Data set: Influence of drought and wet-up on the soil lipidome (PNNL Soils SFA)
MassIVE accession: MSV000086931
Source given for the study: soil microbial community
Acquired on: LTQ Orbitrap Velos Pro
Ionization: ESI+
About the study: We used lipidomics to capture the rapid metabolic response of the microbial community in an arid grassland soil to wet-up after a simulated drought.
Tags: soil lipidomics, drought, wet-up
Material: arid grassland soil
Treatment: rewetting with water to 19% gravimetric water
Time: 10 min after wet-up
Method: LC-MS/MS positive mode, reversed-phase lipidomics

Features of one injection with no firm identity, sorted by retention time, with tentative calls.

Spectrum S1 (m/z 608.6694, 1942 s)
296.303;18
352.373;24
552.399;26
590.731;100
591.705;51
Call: Likely inorganic or metal-containing ion. A better scan would help confirm this. Confidence 0.78.

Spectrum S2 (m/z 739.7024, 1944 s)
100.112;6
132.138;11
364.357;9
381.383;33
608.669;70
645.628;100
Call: By mass alone: 132.138 C7H18NO+, 100.112 C6H14N+. Candidate ion formulas, none certain: C49H91N2O2+, score 0.47. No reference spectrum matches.

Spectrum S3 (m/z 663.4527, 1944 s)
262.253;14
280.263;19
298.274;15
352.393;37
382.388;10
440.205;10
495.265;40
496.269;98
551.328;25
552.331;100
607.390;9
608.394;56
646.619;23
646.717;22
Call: Ion formula C42H64O4P+; adduct and structure open. Some main peaks are unassigned, so the spectrum may be mixed.

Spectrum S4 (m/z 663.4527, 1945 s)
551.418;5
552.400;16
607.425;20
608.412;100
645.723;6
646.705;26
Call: Likely Tris(2,4-di-tert-butylphenyl)phosphate, CC(C)(C)c1ccc(OP(=O)(Oc2ccc(C(C)(C)C)cc2C(C)(C)C)Oc2ccc(C(C)(C)C)cc2C(C)(C)C)c(C(C)(C)C)c1 (C42H63O4P, [M+H]+). Class: Organic phosphoric acids and derivatives. A better scan would help confirm this. Confidence 0.77.
Annotated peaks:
- 607.425 C39H60O3P+ (C3H4O lost)
Possible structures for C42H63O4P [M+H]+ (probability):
- Tris(2,4-di-tert-butylphenyl)phosphate, CC(C)(C)c1ccc(OP(=O)(Oc2ccc(C(C)(C)C)cc2C(C)(C)C)Oc2ccc(C(C)(C)C)cc2C(C)(C)C)c(C(C)(C)C)c1: 0.77
- not listed: 0.23

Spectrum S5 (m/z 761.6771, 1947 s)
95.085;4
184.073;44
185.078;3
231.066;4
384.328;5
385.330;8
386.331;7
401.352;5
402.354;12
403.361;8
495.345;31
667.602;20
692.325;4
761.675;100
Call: By mass alone: 95.085 C7H11+. Formula: undetermined. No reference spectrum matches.

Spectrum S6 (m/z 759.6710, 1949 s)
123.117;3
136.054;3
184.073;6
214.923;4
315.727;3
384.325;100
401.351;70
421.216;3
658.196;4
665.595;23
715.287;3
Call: Candidate ion formulas, none certain: C44H92N2O5P+, score 0.21. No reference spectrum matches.

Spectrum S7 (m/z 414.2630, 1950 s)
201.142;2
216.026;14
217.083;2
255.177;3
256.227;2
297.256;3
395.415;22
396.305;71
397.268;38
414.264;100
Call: Ion formula C25H36NO4+; adduct and structure open. A better scan would help confirm this. Some main peaks are unassigned, so the spectrum may be mixed.

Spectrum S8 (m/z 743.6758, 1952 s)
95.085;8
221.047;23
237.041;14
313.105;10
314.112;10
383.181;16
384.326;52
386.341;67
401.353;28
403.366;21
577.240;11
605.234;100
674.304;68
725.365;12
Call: Ion formula probably C49H88N2NaO+. A better scan would help confirm this.

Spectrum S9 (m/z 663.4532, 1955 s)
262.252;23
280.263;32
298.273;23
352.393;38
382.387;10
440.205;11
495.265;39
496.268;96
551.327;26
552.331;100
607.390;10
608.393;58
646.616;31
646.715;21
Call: Ion formula C42H64O4P+; adduct and structure open. Some main peaks are unassigned, so the spectrum may be mixed.

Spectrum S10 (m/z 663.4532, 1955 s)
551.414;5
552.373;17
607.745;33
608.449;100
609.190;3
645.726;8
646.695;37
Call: Ion formula C42H64O4P+; adduct and structure open. A better scan would help confirm this. Some main peaks are unassigned, so the spectrum may be mixed.

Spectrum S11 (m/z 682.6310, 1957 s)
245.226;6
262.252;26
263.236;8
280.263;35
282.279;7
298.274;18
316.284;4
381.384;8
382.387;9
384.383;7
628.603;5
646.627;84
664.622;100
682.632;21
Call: C42H84NO5+; most likely C42H83NO5 as [M+H]+. No structure assigned. Class: Sphingolipids. Confidence 0.86.
Annotated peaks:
- 682.632 precursor
- 664.622 C42H82NO4+ (H2O lost)
- 628.603 C42H78NO2+ (3 H2O lost)
- 384.383 C24H50NO2+
- 316.284 C18H38NO3+
- 298.274 C18H36NO2+
- 282.279 C18H36NO+
- 280.263 C18H34NO+
- 263.236 C18H31O+
- 262.252 C18H32N+
- 245.226 C18H29+

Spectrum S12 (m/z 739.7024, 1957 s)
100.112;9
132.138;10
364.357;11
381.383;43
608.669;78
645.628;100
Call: By mass alone: 132.138 C7H18NO+, 100.112 C6H14N+. Candidate ion formulas, none certain: C49H91N2O2+, score 0.48. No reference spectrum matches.

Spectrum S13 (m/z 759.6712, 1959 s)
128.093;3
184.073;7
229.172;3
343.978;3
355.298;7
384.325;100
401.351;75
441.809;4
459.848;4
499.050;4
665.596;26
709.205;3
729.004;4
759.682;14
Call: Candidate ion formulas, none certain: C44H92N2O5P+, score 0.27. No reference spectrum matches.

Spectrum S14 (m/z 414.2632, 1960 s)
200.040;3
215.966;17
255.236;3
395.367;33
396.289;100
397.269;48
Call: Ion formula C25H36NO4+; adduct and structure open. A better scan would help confirm this. Some main peaks are unassigned, so the spectrum may be mixed.

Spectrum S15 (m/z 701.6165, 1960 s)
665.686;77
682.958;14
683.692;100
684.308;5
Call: Ion formula probably C44H81N2O4+. A better scan would help confirm this. Some main peaks are unassigned, so the spectrum may be mixed.

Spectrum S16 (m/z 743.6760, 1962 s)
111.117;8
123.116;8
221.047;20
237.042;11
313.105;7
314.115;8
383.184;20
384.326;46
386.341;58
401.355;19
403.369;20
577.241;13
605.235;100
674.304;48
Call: By mass alone: 123.116 C9H15+, 111.117 C8H15+. Formula: undetermined. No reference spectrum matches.

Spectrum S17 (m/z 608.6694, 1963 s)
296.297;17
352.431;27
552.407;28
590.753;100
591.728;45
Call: Likely inorganic or metal-containing ion. A better scan would help confirm this. Confidence 0.78.

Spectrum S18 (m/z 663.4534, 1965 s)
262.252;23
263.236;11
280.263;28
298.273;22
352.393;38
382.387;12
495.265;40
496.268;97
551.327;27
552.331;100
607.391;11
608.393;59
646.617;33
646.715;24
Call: Ion formula C42H64O4P+; adduct and structure open. Some main peaks are unassigned, so the spectrum may be mixed.

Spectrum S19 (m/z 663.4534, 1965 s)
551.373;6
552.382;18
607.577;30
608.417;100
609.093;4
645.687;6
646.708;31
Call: Ion formula C42H64O4P+; adduct and structure open. A better scan would help confirm this.

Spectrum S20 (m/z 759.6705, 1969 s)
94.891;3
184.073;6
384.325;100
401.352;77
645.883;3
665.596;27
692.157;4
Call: Candidate ion formulas, none certain: C44H92N2O5P+, score 0.17. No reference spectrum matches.

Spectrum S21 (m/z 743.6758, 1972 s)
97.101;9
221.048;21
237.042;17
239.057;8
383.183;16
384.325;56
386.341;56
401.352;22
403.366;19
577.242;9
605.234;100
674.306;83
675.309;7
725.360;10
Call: By mass alone: 97.101 C7H13+. Formula: undetermined. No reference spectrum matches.

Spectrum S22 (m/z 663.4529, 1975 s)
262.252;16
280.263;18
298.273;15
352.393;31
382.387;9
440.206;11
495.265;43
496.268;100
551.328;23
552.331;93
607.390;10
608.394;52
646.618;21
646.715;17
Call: Ion formula C42H64O4P+; adduct and structure open. Some main peaks are unassigned, so the spectrum may be mixed.

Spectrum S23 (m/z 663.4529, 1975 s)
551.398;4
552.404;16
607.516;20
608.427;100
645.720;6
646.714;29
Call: Ion formula C42H64O4P+; adduct and structure open. A better scan would help confirm this.

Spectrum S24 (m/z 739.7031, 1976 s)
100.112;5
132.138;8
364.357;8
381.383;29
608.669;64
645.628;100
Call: Candidate ion formulas, none certain: C49H91N2O2+, score 0.66. If C49H91N2O2+: fragment formulas: 645.628 C42H81N2O2+, 608.669 C41H86NO+, 381.383 C24H49N2O+, 364.357 C24H46NO+, 132.138 C7H18NO+, 100.112 C6H14N+. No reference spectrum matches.

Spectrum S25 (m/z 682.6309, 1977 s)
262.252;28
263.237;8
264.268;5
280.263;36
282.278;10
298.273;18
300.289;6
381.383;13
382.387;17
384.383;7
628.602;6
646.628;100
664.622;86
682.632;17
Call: Ion formula probably C42H84NO5+. Class: Sphingolipids. Confidence 0.86.
Annotated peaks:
- 682.632 precursor
- 664.622 C42H82NO4+ (H2O lost)
- 628.602 C42H78NO2+ (3 H2O lost)
- 384.383 C24H50NO2+
- 300.289 C18H38NO2+
- 298.273 C18H36NO2+
- 282.278 C18H36NO+
- 280.263 C18H34NO+
- 264.268 C18H34N+
- 263.237 C18H31O+
- 262.252 C18H32N+

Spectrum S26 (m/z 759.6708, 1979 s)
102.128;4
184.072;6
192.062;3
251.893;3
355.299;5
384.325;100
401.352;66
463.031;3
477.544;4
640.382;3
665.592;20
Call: Candidate ion formulas, none certain: C44H92N2O5P+, score 0.19. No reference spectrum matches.

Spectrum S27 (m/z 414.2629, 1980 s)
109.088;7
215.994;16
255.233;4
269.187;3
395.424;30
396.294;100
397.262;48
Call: Ion formula C25H36NO4+; adduct and structure open. A better scan would help confirm this.

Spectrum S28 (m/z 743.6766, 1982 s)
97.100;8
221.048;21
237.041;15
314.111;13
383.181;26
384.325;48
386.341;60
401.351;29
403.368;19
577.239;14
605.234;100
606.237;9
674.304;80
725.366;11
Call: Ion formula probably C49H88N2NaO+. A better scan would help confirm this.

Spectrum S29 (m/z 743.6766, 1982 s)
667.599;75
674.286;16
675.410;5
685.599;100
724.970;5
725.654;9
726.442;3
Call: Ion formula probably C49H88N2NaO+. A better scan would help confirm this. Confidence 0.88.
Annotated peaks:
- 685.599 C45H78N2NaO+ (C4H10 lost)
